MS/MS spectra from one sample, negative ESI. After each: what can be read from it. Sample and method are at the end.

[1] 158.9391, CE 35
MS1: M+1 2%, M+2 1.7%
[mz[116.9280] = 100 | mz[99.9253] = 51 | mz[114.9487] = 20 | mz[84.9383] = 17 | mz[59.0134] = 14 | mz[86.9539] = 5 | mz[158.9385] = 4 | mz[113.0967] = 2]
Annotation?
Reads as inorganic or metal-containing ion. Confidence 0.80. Observed at 1.5 min.

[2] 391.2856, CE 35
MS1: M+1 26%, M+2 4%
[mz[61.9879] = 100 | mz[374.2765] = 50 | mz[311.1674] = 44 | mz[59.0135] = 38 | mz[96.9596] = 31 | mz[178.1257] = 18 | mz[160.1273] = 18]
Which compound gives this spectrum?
Composition C24H39O4-; not identified further. A better scan would help confirm this. Some main peaks are unassigned, so the spectrum may be mixed. Observed at 1.5 min.

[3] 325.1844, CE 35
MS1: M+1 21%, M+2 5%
[mz[183.0114] = 100 = C8H7O3S- | mz[325.1833] = 82 = C18H29O3S- precursor | mz[184.0192] = 19 = C8H8O3S-• | mz[197.0270] = 12 = C9H9O3S- | mz[59.0134] = 6 = C2H3O2- | mz[198.0349] = 5 | mz[170.0036] = 4 | mz[79.9569] = 3 | mz[119.0496] = 2]
What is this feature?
[M-H]- of C18H30O3S; a weak lead is 4-dodecan-6-ylbenzenesulfonic acid, CCCCCCC(CCCCC)c1ccc(S(=O)(=O)O)cc1 or something close to it. Confidence 0.52. Observed at 1.5 min.
Ranked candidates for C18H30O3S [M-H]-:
  30% 4-dodecan-3-ylbenzenesulfonic acid, CCCCCCCCCC(CC)c1ccc(S(=O)(=O)O)cc1
  9% 4-dodecan-2-ylbenzenesulfonic acid, CCCCCCCCCCC(C)c1ccc(S(=O)(=O)O)cc1
  3% 4-dodecan-6-ylbenzenesulfonic acid, CCCCCCC(CCCCC)c1ccc(S(=O)(=O)O)cc1
  3% 4-(4,6,8-trimethylnonan-3-yl)benzenesulfonic acid, CCC(c1ccc(S(=O)(=O)O)cc1)C(C)CC(C)CC(C)C
  55% none of these

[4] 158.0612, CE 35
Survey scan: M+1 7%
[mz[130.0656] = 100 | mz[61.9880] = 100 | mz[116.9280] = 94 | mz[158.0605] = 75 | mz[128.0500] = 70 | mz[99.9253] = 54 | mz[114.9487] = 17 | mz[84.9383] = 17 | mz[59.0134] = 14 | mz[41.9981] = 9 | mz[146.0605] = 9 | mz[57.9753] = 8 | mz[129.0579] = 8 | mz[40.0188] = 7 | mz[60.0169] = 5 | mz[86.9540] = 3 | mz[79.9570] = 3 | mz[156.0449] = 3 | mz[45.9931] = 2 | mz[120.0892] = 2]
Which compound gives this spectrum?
Composition C10H8NO-; not identified further. Some main peaks are unassigned, so the spectrum may be mixed. Observed at 1.6 min.

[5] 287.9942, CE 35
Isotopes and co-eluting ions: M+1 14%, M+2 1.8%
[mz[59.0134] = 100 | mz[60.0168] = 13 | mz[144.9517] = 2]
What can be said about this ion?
Small ions: 59.0134 C2H3O2-. Candidate ion formulas, none certain: C8H8N3O5P2-, score 0.17. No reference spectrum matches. Observed at 1.6 min.

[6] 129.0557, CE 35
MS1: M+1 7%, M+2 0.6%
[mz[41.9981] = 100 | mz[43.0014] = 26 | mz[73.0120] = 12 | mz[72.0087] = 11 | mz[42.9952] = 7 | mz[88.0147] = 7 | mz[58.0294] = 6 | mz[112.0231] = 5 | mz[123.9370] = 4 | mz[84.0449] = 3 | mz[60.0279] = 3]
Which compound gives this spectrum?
Ion formula probably C6H9O3-. Some main peaks are unassigned, so the spectrum may be mixed. Observed at 1.6 min.

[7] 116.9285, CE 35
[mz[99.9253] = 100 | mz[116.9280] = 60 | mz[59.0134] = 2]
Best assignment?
Reads as inorganic or metal-containing ion. A better scan would help confirm this. Confidence 0.78. Observed at 1.6 min.

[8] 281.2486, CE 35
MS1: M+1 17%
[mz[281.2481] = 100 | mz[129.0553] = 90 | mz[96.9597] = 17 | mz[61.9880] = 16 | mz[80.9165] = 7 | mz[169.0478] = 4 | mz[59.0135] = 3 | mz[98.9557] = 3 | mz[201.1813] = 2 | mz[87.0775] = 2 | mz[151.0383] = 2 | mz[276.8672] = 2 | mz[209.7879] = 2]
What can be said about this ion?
Ion formula probably C18H33O2-. A better scan would help confirm this. Some main peaks are unassigned, so the spectrum may be mixed. Observed at 1.6 min.

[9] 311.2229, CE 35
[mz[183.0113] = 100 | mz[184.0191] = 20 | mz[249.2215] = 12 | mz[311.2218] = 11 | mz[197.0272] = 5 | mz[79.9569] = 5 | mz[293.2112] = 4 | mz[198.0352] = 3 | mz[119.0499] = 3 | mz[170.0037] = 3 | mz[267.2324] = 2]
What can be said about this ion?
Composition C18H31O4-; not identified further. Some main peaks are unassigned, so the spectrum may be mixed. The spectrum may be mixed. Observed at 1.6 min.

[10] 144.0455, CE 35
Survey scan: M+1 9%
[mz[144.0448] = 100 = C9H6NO- precursor | mz[61.9879] = 7 | mz[116.0500] = 7 = C8H6N- | mz[126.0343] = 4 | mz[65.9982] = 2 = C3NO- | mz[41.0028] = 2 = C2HO- | mz[41.9981] = 2 = CNO- | mz[142.0292] = 1 | mz[115.0423] = 1 = C8H5N-• | mz[117.0340] = 1 = C8H5O-]
Best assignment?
Composition C9H6NO-; not identified further. Confidence 0.99. Observed at 1.6 min.

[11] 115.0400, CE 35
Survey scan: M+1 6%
[mz[97.9308] = 100 | mz[71.0134] = 57 = C3H3O2- | mz[41.0028] = 56 = C2HO- | mz[68.9953] = 46 | mz[43.0185] = 42 = C2H3O- | mz[71.0498] = 19 = C4H7O- | mz[44.9978] = 15 = CHO2- | mz[115.0394] = 15 = C5H7O3- precursor | mz[59.0134] = 11 = C2H3O2- | mz[41.9981] = 10 | mz[69.0202] = 5 | mz[88.9927] = 3 | mz[84.9383] = 3 | mz[81.0345] = 3 | mz[113.0504] = 3 | mz[71.9836] = 3]
What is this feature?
Composition C5H7O3-; not identified further. Confidence 0.98. Observed at 1.6 min.

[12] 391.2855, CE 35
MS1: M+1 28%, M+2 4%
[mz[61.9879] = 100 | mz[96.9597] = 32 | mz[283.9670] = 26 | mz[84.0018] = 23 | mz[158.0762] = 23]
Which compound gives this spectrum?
Ion formula probably C24H39O4-. Some main peaks are unassigned, so the spectrum may be mixed. Observed at 1.6 min.

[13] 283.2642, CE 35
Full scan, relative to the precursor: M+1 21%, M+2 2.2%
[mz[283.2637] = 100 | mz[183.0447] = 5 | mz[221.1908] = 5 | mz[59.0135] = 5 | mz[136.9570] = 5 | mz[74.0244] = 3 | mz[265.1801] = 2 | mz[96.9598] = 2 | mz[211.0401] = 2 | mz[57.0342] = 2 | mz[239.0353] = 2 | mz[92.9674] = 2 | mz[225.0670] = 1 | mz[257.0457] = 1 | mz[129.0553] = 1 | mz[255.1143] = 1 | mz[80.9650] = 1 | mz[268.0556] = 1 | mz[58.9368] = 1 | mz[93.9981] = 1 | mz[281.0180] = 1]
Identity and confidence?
Likely formula C18H36O2 ([M-H]-, ion C18H35O2-). Observed at 1.6 min.

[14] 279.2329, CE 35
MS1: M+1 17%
[mz[59.0134] = 100 = C2H3O2- | mz[279.2317] = 52 = C18H31O2- precursor | mz[96.9596] = 43 | mz[78.9185] = 10 | mz[61.9880] = 6 | mz[132.0450] = 5 | mz[74.0244] = 4 | mz[112.9847] = 3 | mz[144.0449] = 3 | mz[79.9571] = 3 | mz[219.0780] = 3 | mz[169.9422] = 3 | mz[189.7778] = 3 | mz[185.9975] = 3 | mz[108.8761] = 2 | mz[125.0003] = 2 | mz[178.8401] = 2]
Best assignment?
Likely formula C18H32O2 ([M-H]-, ion C18H31O2-). Confidence 0.77. Observed at 1.6 min.

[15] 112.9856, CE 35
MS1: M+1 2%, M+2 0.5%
[mz[68.9953] = 100 = CF3- | mz[40.0188] = 4]
What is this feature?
[M-H]- of C2HF3O2; a weak lead is Trifluoroacetic acid, O=C(O)C(F)(F)F or something close to it. Confidence 0.52. Observed at 1.6 min.
Ranked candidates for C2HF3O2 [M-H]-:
  49% Trifluoroacetic acid, O=C(O)C(F)(F)F
  51% none of these

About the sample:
Sample origin: Homo sapiens
Instrument: Thermo Orbitrap Fusion Lumos Tribrid
Run details: material: bone marrow serum; treatment: CD19 CAR T cell therapy; time: day 28 after CAR T infusion; method: HILIC negative; clinical group: leukemia, long-term responder to CD19 CAR T therapy; outcome: Long-term responders
Dataset: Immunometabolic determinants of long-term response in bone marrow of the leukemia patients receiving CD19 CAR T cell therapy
